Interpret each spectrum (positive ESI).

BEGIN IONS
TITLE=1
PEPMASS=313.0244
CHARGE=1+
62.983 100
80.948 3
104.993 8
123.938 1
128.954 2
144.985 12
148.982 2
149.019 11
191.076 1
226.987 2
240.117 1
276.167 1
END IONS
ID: Reads as inorganic or metal-containing ion. Observed at 0.4 min.

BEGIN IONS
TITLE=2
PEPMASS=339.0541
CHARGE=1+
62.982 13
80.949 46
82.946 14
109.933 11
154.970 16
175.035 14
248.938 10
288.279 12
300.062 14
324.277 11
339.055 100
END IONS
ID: Reads as inorganic or metal-containing ion. Observed at 0.4 min.

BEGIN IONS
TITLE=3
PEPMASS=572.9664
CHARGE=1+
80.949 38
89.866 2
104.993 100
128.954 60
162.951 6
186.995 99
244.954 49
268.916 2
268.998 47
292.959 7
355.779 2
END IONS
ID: Likely salt cluster ion: C12H18O12ClNa8+. Observed at 0.3 min.

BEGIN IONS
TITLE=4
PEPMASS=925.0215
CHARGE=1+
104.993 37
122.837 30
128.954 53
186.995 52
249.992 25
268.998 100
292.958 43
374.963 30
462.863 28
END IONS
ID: Likely salt cluster ion: C22H33O22Na12+. This scan alone may not settle the call. Observed at 0.4 min.

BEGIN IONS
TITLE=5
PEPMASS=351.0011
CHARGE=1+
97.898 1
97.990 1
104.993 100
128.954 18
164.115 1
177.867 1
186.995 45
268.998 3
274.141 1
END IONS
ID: Likely salt cluster ion: C8H12O8Na5+. Observed at 0.4 min.

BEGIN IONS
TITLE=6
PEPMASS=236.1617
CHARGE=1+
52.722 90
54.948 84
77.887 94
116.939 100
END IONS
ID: Ion formula probably C12H23NNaO2+. Another ion of the same compound would help confirm this. Much of the strong signal is not assigned to this ion. Observed at 0.4 min.

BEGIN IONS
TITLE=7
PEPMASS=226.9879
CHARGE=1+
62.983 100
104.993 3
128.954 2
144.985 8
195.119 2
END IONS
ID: Likely salt cluster ion: C4H7O5Na4+. Observed at 0.3 min.

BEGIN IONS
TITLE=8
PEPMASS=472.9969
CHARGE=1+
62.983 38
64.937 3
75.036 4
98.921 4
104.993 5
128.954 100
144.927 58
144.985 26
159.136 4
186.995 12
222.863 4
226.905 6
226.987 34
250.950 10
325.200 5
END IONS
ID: Reads as inorganic or metal-containing ion. The spectrum may be mixed. Observed at 0.4 min.

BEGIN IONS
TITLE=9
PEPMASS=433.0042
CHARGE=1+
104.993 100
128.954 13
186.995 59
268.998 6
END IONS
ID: Likely salt cluster ion: C10H15O10Na6+. Observed at 0.4 min.

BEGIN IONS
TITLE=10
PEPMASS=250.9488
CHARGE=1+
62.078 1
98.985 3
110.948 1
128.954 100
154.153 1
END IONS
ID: Reads as inorganic or metal-containing ion. Observed at 0.4 min.

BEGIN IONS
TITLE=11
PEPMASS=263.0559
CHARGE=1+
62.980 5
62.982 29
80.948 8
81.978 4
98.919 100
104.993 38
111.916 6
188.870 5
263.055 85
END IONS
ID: Reads as inorganic or metal-containing ion. Observed at 0.4 min.

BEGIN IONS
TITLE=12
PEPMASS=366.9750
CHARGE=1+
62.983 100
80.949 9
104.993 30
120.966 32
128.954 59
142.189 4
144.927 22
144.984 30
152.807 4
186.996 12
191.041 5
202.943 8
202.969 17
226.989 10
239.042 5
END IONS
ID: Reads as inorganic or metal-containing ion. The spectrum may be mixed. Observed at 0.4 min.

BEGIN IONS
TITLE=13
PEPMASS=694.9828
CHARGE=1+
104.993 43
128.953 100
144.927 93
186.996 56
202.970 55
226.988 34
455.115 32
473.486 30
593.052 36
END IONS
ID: Reads as inorganic or metal-containing ion. This scan alone may not settle the call. The spectrum may be mixed. Observed at 0.4 min.

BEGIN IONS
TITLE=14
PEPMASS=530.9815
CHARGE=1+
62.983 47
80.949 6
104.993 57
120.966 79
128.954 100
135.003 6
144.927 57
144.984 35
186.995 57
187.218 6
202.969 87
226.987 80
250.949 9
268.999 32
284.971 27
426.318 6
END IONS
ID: Reads as inorganic or metal-containing ion. The spectrum may be mixed. Observed at 0.4 min.

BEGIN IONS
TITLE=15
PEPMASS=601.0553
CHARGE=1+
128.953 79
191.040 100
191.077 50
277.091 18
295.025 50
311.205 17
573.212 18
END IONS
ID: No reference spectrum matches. Formula candidates: C21H26KN2O12S2+ (score 0.24, explains 82%). Observed at 0.4 min.

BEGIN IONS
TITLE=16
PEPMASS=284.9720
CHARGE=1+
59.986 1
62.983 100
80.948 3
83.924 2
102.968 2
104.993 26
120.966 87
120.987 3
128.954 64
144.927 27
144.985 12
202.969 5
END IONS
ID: Reads as inorganic or metal-containing ion. Observed at 0.4 min.

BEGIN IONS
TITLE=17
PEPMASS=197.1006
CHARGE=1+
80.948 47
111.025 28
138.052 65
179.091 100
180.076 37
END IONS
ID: Tentatively Arginine, NC(N)=NCCCC(N)C(=O)O (C6H14N4O2, [M+Na]+). Observed at 0.5 min.
Annotated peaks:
- 138.052 = C5H9NNaO2+ (CH5N3 lost)
- 179.091 = C6H12N4NaO+ (H2O lost)
- 180.076 = C6H11N3NaO2+ (NH3 lost)
Chance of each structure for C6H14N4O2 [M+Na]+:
- Arginine, NC(N)=NCCCC(N)C(=O)O (66%)
- not listed (34%)

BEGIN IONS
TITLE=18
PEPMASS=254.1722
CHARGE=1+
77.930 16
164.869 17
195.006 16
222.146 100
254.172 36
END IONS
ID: Ion formula probably C12H25NNaO3+. This scan alone may not settle the call. Observed at 0.4 min.
Annotated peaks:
- 222.146 = C11H21NNaO2+ (CH4O lost)
- 254.172 = precursor

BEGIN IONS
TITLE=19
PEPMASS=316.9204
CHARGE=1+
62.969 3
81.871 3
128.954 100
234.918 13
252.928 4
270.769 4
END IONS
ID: Reads as inorganic or metal-containing ion. Observed at 0.4 min.

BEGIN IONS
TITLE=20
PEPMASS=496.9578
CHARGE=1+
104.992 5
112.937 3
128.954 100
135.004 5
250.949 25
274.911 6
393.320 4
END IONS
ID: Reads as inorganic or metal-containing ion. Observed at 0.4 min.

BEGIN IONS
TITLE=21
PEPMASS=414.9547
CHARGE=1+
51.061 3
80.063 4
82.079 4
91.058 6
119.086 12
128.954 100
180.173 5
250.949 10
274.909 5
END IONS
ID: Reads as inorganic or metal-containing ion. Observed at 0.4 min.

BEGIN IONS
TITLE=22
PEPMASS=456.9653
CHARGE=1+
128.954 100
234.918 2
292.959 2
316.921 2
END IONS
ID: Reads as inorganic or metal-containing ion. Observed at 0.4 min.

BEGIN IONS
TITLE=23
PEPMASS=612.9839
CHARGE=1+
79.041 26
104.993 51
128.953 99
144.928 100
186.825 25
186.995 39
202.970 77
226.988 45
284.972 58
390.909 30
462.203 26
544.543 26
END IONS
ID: Reads as inorganic or metal-containing ion. The spectrum may be mixed. Observed at 0.4 min.

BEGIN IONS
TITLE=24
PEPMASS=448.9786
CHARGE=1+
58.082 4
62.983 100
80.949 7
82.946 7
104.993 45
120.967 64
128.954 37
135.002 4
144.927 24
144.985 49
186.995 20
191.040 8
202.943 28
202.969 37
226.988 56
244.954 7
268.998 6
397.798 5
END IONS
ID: Reads as inorganic or metal-containing ion. The spectrum may be mixed. Observed at 0.3 min.

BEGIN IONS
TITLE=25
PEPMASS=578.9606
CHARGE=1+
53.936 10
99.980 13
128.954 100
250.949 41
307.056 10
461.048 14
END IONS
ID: Reads as inorganic or metal-containing ion. Observed at 0.4 min.

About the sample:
Organism or sample type: Homo sapiens
MS platform: Thermo Scientific Q Exactive Orbitrap
Time: 1 month after transplantation
Material: cerebrospinal fluid
Method: lipidomics positive mode
Treatment: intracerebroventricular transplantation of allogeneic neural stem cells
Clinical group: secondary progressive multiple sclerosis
Run details: time group: FU1
Study: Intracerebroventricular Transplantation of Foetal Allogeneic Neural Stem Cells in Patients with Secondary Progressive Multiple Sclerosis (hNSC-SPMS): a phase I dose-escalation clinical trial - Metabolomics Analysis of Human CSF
